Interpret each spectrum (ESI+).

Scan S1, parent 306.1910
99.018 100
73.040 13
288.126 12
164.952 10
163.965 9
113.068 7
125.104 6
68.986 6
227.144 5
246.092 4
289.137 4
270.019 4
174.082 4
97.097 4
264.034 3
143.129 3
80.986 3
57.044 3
Unknown. Retention 61 s.

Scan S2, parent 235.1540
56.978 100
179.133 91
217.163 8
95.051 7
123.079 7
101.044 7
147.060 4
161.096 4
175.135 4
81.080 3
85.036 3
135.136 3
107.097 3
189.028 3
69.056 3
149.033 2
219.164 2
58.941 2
Ion formula C11H23O5+; adduct and structure open. This scan alone may not settle the call. Retention 61 s.

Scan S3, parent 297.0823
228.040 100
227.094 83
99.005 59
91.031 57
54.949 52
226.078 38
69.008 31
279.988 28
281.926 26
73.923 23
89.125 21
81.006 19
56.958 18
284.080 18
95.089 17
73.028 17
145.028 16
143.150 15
No confident match or formula. Retention 62 s.

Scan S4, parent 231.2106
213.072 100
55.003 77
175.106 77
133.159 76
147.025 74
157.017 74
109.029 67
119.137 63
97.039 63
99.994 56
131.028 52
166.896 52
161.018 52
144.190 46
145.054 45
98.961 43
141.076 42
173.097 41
No annotation. Retention 62 s.

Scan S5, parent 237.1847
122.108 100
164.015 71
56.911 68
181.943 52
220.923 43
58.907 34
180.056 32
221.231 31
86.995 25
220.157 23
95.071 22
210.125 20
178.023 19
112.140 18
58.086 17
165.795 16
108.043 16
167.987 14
Ion formula probably C15H25O2+. Much of the strong signal is not assigned to this ion. Retention 62 s.

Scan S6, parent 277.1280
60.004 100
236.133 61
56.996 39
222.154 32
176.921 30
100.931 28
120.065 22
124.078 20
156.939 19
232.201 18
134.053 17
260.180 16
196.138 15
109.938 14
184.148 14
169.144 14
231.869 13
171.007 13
No annotation. Retention 62 s.

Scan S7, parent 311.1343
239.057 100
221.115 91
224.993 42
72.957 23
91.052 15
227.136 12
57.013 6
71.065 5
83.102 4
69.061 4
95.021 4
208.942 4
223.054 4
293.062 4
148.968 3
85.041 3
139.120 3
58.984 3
Likely siloxane background ion. This scan alone may not settle the call. Retention 62 s.

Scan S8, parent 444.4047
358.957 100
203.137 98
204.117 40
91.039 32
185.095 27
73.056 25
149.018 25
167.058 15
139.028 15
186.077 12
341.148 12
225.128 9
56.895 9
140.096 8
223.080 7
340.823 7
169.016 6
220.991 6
Ion formula probably C26H54NO4+. Much of the strong signal is not assigned to this ion. Retention 62 s.

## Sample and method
Sample origin: Homo sapiens
Mass spectrometer: Orbitrap Eclipse
Preparation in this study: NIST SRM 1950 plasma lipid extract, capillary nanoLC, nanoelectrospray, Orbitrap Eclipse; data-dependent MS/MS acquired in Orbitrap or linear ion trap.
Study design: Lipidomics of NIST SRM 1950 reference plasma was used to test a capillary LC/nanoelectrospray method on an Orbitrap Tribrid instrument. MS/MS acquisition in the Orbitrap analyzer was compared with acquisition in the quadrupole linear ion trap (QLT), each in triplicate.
Method: MS/MS in quadrupole linear ion trap
Material: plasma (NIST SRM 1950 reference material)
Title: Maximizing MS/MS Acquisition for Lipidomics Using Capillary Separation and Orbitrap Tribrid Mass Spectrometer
